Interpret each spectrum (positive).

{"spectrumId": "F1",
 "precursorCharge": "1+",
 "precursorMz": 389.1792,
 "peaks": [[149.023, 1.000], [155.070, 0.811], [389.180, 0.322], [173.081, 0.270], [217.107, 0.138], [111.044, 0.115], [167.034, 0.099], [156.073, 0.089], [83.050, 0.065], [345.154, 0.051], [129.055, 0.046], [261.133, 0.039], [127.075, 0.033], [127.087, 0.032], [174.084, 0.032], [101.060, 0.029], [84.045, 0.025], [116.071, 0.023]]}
Tentatively 1,4,7,14,17-pentaoxacyclotricosane-8,13,18,23-tetrone, O=C1CCCCC(=O)OCCOC(=O)CCCCC(=O)OCCOCCO1 (C18H28O9, [M+H]+). (p = 0.64). tR 71 s.
Assigned peaks: m/z 83.050 C5H7O+ | m/z 111.044 C6H7O2+ | m/z 129.055 C6H9O3+ | m/z 149.023 C8H5O3+ | m/z 167.034 C8H7O4+ | m/z 217.107 C10H17O5+ | m/z 345.154 C16H25O8+ | m/z 389.180 C18H29O9+ precursor
Chance of each structure for C18H28O9 [M+H]+: 1,4,7,14,17-pentaoxacyclotricosane-8,13,18,23-tetrone, O=C1CCCCC(=O)OCCOC(=O)CCCCC(=O)OCCOCCO1 64% | none of these 36%

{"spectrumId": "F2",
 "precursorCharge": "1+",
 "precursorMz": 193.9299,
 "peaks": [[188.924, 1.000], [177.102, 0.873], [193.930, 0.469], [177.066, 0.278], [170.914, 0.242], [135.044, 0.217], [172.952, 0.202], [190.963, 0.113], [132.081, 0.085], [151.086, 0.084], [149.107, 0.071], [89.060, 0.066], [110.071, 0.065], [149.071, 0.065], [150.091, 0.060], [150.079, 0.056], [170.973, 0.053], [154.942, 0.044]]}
Formula: undetermined. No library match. tR 75 s.

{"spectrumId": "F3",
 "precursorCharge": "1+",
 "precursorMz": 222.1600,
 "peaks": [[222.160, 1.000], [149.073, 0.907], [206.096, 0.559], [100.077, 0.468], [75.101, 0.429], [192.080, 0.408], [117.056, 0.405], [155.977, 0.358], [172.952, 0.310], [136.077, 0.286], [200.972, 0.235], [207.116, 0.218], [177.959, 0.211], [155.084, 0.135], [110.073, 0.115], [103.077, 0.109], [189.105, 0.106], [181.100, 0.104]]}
The ion is C12H20N3O+. A better scan would help confirm this. Some main peaks are unassigned, so the spectrum may be mixed. tR 78 s.

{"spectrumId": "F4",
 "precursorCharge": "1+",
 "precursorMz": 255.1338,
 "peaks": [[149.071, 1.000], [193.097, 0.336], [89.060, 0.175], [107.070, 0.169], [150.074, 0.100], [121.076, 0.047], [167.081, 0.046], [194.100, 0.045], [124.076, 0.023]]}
Tentatively Cc1ccc(NC(=O)OCCOCCO)cc1N or a related isomer (C12H18N2O4, [M+H]+). (p = 0.51). tR 79 s.
Assigned peaks: m/z 89.060 C4H9O2+ | m/z 107.070 C4H11O3+ | m/z 121.076 C7H9N2+ | m/z 149.071 C8H9N2O+ | m/z 167.081 C8H11N2O2+ | m/z 193.097 C10H13N2O2+
Chance of each structure for C12H18N2O4 [M+H]+: Cc1ccc(NC(=O)OCCOCCO)cc1N 39% | Cc1ccc(N)cc1NC(=O)OCCOCCO 21% | Cc1c(N)cccc1NC(=O)OCCOCCO 15% | none of these 25%

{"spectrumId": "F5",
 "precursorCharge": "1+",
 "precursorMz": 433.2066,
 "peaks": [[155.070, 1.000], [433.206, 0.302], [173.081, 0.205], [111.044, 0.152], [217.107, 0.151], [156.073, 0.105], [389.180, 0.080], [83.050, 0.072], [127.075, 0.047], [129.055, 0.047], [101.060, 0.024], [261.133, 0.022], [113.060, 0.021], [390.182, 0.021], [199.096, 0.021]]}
Tentatively 1,4,7,14,17,20-hexaoxacyclohexacosane-8,13,21,26-tetrone, O=C1CCCCC(=O)OCCOCCOC(=O)CCCCC(=O)OCCOCCO1 (C20H32O10, [M+H]+). (p = 0.67). tR 80 s.
Assigned peaks: m/z 83.050 C5H7O+ | m/z 111.044 C6H7O2+ | m/z 127.075 C7H11O2+ | m/z 129.055 C6H9O3+ | m/z 217.107 C10H17O5+ | m/z 389.180 C18H29O9+ | m/z 433.206 C20H33O10+ precursor
Chance of each structure for C20H32O10 [M+H]+: 1,4,7,14,17,20-hexaoxacyclohexacosane-8,13,21,26-tetrone, O=C1CCCCC(=O)OCCOCCOC(=O)CCCCC(=O)OCCOCCO1 67% | none of these 33%

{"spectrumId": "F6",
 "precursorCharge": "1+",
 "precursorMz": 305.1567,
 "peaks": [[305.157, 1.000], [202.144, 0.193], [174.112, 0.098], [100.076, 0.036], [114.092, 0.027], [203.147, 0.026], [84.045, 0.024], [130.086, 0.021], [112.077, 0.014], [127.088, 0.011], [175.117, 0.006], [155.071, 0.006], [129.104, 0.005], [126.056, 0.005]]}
Ion formula probably C12H26NaO7+. A better scan would help confirm this. tR 82 s.

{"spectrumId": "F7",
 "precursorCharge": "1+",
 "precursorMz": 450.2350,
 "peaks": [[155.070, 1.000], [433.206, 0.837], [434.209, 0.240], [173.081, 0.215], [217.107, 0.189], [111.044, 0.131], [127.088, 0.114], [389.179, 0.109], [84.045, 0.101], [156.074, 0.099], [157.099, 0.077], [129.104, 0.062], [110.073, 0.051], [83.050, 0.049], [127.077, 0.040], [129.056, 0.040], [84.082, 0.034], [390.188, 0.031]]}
Likely 1,4,7,14,17,20-hexaoxacyclohexacosane-8,13,21,26-tetrone, O=C1CCCCC(=O)OCCOCCOC(=O)CCCCC(=O)OCCOCCO1 (C20H32O10, [M+NH4]+). (p = 0.73). tR 83 s.
Assigned peaks: m/z 111.044 C6H7O2+ | m/z 217.107 C10H17O5+ | m/z 433.206 C20H33O10+
Chance of each structure for C20H32O10 [M+NH4]+: 1,4,7,14,17,20-hexaoxacyclohexacosane-8,13,21,26-tetrone, O=C1CCCCC(=O)OCCOCCOC(=O)CCCCC(=O)OCCOCCO1 73% | none of these 27%

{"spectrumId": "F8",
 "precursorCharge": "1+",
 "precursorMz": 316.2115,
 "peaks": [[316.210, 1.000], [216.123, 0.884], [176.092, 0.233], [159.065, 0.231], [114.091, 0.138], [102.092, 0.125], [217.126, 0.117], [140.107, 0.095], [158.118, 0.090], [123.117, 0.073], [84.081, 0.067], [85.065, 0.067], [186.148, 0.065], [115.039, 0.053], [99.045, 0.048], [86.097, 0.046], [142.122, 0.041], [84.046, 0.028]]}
Ranked ion formulas (unconfirmed): C16H30NO5+ (score 0.79, explains 86%). If right, neutral C16H29NO5, [M+H]+. If C16H30NO5+: fragments: 216.123 C10H18NO4+, 186.148 C10H20NO2+, 176.092 C7H14NO4+, 159.065 C7H11O4+, 158.118 C8H16NO2+, 142.122 C8H16NO+, 140.107 C8H14NO+, 123.117 C9H15+, 115.039 C5H7O3+, 114.091 C6H12NO+, 102.092 C5H12NO+, 99.045 C5H7O2+, 86.097 C5H12N+, 85.065 C5H9O+, 84.081 C5H10N+. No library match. tR 84 s.

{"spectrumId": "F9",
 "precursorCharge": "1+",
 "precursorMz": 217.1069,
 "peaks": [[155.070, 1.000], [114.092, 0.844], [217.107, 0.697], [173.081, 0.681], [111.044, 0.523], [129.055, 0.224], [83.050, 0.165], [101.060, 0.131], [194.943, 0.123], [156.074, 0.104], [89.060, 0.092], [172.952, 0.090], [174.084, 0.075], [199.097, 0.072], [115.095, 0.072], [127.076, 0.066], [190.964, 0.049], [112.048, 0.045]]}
Tentatively Lactone G (AA-DEG), O=C1CCCCC(=O)OCCOCCO1 (C10H16O5, [M+H]+). (p = 0.61). tR 86 s.
Assigned peaks: m/z 83.050 C5H7O+ | m/z 89.060 C4H9O2+ | m/z 101.060 C5H9O2+ | m/z 111.044 C6H7O2+ | m/z 127.076 C7H11O2+ | m/z 129.055 C6H9O3+ | m/z 199.097 C10H15O4+ | m/z 217.107 C10H17O5+ precursor
Chance of each structure for C10H16O5 [M+H]+: Lactone G (AA-DEG), O=C1CCCCC(=O)OCCOCCO1 61% | none of these 39%

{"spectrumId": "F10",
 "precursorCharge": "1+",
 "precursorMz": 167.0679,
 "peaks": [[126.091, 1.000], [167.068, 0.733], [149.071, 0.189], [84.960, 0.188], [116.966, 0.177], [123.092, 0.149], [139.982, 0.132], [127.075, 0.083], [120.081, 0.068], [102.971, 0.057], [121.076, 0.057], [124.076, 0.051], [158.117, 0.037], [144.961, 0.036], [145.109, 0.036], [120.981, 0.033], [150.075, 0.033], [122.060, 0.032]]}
Fragments with one fitting formula: 121.076 C7H9N2+. Formula: undetermined. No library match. tR 99 s.

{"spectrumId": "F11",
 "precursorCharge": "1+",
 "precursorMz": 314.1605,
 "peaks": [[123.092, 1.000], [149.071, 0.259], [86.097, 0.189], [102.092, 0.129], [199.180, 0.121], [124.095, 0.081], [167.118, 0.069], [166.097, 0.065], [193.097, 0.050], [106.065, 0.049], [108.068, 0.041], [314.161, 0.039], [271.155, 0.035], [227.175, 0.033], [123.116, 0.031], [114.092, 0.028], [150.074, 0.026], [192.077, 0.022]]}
Fragments with one fitting formula: 166.097 C8H12N3O+, 123.092 C7H11N2+, 102.092 C5H12NO+, 86.097 C5H12N+. Possible markers: 86.097 (leucine or isoleucine immonium). Ranked ion formulas (unconfirmed): C16H20N5O2+ (score 0.14, explains 79%). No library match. tR 100 s.

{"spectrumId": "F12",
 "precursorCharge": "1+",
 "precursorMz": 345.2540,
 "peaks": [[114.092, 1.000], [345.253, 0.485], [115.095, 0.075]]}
Ion formula probably C21H33N2O2+. (p = 0.73). tR 103 s.
Assigned peaks: m/z 114.092 C6H12NO+ | m/z 345.253 C21H33N2O2+ precursor

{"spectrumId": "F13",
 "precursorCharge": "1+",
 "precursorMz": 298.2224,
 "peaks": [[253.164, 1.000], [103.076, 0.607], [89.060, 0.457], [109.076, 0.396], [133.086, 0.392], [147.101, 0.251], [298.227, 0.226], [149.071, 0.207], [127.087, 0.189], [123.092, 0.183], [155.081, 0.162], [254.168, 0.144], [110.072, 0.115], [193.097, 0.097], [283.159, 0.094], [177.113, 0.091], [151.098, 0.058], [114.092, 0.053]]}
Ion formula probably C13H32NO6+. (p = 0.57). tR 108 s.
Assigned peaks: m/z 89.060 C4H9O2+ | m/z 103.076 C5H11O2+ | m/z 133.086 C6H13O3+ | m/z 147.101 C7H15O3+ | m/z 253.164 C11H25O6+

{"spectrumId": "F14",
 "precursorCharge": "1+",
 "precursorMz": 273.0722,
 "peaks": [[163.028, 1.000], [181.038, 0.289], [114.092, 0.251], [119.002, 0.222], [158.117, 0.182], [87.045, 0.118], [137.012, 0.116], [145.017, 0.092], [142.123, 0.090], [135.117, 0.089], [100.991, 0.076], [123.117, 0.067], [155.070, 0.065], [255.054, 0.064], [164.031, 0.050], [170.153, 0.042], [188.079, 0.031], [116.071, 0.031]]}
Fragments with one fitting formula: 87.045 C4H7O2+. Ranked ion formulas (unconfirmed): C10H13N2O7+ (score 0.21, explains 52%). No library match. tR 112 s.

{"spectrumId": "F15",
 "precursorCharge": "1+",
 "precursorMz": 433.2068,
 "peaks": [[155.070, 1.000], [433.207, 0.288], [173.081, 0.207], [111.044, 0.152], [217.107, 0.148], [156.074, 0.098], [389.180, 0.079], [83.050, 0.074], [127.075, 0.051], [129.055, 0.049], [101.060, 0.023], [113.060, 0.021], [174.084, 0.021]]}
Tentatively 1,4,7,14,17,20-hexaoxacyclohexacosane-8,13,21,26-tetrone, O=C1CCCCC(=O)OCCOCCOC(=O)CCCCC(=O)OCCOCCO1 (C20H32O10, [M+H]+). (p = 0.67). tR 116 s.
Assigned peaks: m/z 83.050 C5H7O+ | m/z 111.044 C6H7O2+ | m/z 127.075 C7H11O2+ | m/z 129.055 C6H9O3+ | m/z 217.107 C10H17O5+ | m/z 389.180 C18H29O9+ | m/z 433.207 C20H33O10+ precursor
Chance of each structure for C20H32O10 [M+H]+: 1,4,7,14,17,20-hexaoxacyclohexacosane-8,13,21,26-tetrone, O=C1CCCCC(=O)OCCOCCOC(=O)CCCCC(=O)OCCOCCO1 67% | none of these 33%

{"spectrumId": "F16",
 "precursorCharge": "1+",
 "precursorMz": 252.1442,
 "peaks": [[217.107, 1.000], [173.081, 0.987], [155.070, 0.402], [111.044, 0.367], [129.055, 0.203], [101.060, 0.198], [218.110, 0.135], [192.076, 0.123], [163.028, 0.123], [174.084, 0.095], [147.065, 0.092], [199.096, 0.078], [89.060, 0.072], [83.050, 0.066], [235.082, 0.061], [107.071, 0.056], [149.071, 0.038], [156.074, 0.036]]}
Tentatively 6-[2-(2-hydroxyethoxy)ethoxy]-6-oxohexanoic acid, O=C(O)CCCCC(=O)OCCOCCO or a related isomer (C10H18O6, [M+NH4]+). (p = 0.52). tR 116 s.
Assigned peaks: m/z 83.050 C5H7O+ | m/z 89.060 C4H9O2+ | m/z 101.060 C5H9O2+ | m/z 107.071 C4H11O3+ | m/z 111.044 C6H7O2+ | m/z 129.055 C6H9O3+ | m/z 147.065 C6H11O4+ | m/z 199.096 C10H15O4+ | m/z 217.107 C10H17O5+
Chance of each structure for C10H18O6 [M+NH4]+: 6-[2-(2-hydroxyethoxy)ethoxy]-6-oxohexanoic acid, O=C(O)CCCCC(=O)OCCOCCO 41% | bis(2-hydroxyethyl) hexanedioate, O=C(CCCCC(=O)OCCO)OCCO 22% | bis(2-hydroxyethyl) 3-methylpentanedioate, CC(CC(=O)OCCO)CC(=O)OCCO 4% | none of these 33%

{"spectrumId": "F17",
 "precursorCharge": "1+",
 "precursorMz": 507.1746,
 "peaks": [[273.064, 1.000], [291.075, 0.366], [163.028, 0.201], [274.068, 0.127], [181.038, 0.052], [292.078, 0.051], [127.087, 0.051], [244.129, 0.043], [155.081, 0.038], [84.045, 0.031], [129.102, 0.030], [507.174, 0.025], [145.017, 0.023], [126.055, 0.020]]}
Ranked ion formulas (unconfirmed): C19H31N4O10S+ (score 0.14, explains 100%). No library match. tR 116 s.

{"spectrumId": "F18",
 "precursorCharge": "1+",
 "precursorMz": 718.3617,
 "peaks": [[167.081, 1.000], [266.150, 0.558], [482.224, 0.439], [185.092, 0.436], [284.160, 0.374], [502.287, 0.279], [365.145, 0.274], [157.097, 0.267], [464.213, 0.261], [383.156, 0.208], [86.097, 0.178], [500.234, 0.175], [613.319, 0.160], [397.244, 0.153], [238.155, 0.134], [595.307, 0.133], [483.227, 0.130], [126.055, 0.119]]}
Ion C30H52N7O13+, likely [M+H]+ of C30H51N7O13; structure open. (p = 0.74). tR 118 s.
Assigned peaks: m/z 86.097 C5H12N+ | m/z 126.055 C6H8NO2+ | m/z 157.097 C7H13N2O2+ | m/z 167.081 C8H11N2O2+ | m/z 185.092 C8H13N2O3+ | m/z 238.155 C12H20N3O2+ | m/z 266.150 C13H20N3O3+ | m/z 613.319 C27H45N6O10+

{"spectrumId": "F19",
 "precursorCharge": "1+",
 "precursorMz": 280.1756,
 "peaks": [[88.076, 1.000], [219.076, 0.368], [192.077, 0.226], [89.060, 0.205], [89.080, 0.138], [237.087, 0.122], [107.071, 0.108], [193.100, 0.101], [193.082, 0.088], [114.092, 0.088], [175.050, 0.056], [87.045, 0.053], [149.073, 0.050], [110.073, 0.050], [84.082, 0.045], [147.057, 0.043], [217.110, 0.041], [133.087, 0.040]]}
Ion formula probably C12H26NO6+. A better scan would help confirm this. (p = 0.73). tR 119 s.
Assigned peaks: m/z 89.060 C4H9O2+ | m/z 107.071 C4H11O3+

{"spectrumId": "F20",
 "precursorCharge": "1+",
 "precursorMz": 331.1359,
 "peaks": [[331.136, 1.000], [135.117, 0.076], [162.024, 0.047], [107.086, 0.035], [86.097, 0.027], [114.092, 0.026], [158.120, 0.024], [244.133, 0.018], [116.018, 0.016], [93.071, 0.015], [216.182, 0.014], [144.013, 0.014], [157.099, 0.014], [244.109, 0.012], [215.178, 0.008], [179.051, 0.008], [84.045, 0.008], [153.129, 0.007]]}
Fragments with one fitting formula: 153.129 C10H17O+, 135.117 C10H15+, 114.092 C6H12NO+, 107.086 C8H11+, 86.097 C5H12N+, 84.045 C4H6NO+. Possible markers: 86.097 (leucine or isoleucine immonium). Formula: undetermined. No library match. tR 120 s.

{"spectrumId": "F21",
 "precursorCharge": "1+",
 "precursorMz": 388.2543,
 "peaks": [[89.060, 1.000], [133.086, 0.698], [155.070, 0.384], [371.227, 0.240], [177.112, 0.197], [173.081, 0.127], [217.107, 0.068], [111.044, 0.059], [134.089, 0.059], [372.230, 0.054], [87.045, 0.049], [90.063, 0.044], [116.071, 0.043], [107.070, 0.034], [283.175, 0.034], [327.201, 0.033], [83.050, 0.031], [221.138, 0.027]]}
Tentatively Octaethylene glycol, OCCOCCOCCOCCOCCOCCOCCOCCO (C16H34O9, [M+NH4]+). (p = 0.54). tR 123 s.
Assigned peaks: m/z 87.045 C4H7O2+ | m/z 89.060 C4H9O2+ | m/z 111.044 C6H7O2+ | m/z 133.086 C6H13O3+ | m/z 177.112 C8H17O4+ | m/z 371.227 C16H35O9+
Chance of each structure for C16H34O9 [M+NH4]+: Octaethylene glycol, OCCOCCOCCOCCOCCOCCOCCOCCO 54% | none of these 46%

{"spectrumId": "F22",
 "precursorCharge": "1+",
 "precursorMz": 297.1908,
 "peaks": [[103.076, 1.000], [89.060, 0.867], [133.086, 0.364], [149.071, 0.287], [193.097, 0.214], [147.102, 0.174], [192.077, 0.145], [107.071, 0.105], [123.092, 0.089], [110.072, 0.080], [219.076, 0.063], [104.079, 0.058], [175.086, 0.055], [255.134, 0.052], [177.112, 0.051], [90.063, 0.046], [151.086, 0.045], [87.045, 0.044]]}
Tentatively hexaethylene glycol monomethyl ether, COCCOCCOCCOCCOCCOCCO or a related isomer (C13H28O7, [M+H]+). (p = 0.52). tR 125 s.
Assigned peaks: m/z 87.045 C4H7O2+ | m/z 89.060 C4H9O2+ | m/z 103.076 C5H11O2+ | m/z 107.071 C4H11O3+ | m/z 133.086 C6H13O3+ | m/z 147.102 C7H15O3+ | m/z 177.112 C8H17O4+
Chance of each structure for C13H28O7 [M+H]+: hexaethylene glycol monomethyl ether, COCCOCCOCCOCCOCCOCCO 44% | none of these 56%

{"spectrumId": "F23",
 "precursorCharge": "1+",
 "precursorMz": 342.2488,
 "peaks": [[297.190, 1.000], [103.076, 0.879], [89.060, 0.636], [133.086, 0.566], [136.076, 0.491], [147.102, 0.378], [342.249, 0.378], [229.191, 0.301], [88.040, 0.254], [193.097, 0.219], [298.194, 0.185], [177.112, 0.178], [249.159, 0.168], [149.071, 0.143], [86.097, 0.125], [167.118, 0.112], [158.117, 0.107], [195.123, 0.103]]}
Ion formula probably C15H36NO7+. A better scan would help confirm this. (p = 0.80). tR 125 s.
Assigned peaks: m/z 89.060 C4H9O2+ | m/z 103.076 C5H11O2+ | m/z 133.086 C6H13O3+ | m/z 147.102 C7H15O3+ | m/z 158.117 C8H16NO2+ | m/z 177.112 C8H17O4+ | m/z 195.123 C8H19O5+ | m/z 297.190 C13H29O7+ | m/z 342.249 C15H36NO7+ precursor

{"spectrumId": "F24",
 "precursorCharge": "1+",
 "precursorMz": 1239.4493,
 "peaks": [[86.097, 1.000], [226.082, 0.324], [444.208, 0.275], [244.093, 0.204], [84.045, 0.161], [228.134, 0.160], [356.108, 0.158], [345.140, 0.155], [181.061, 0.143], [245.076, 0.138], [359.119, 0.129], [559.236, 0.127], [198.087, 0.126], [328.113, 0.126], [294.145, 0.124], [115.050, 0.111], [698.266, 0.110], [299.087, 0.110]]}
Fragments with one fitting formula: 115.050 C4H7N2O2+, 86.097 C5H12N+, 84.045 C4H6NO+. Possible markers: 86.097 (leucine or isoleucine immonium), 84.045 (glutamate or glutamine fragment). Formula: undetermined. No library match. tR 125 s.

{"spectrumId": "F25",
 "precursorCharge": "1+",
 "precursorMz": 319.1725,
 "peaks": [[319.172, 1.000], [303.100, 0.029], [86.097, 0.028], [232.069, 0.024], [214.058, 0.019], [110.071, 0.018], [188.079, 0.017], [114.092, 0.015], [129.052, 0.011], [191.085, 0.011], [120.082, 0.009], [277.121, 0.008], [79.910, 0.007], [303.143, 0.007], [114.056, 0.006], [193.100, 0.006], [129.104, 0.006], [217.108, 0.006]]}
Fragments with one fitting formula: 114.092 C6H12NO+, 110.071 C5H8N3+, 86.097 C5H12N+. Possible markers: 110.071 (histidine immonium), 86.097 (leucine or isoleucine immonium). Formula: undetermined. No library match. tR 128 s.

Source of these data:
Organism or sample type: Homo sapiens
Mass spectrometer: Q Exactive
Study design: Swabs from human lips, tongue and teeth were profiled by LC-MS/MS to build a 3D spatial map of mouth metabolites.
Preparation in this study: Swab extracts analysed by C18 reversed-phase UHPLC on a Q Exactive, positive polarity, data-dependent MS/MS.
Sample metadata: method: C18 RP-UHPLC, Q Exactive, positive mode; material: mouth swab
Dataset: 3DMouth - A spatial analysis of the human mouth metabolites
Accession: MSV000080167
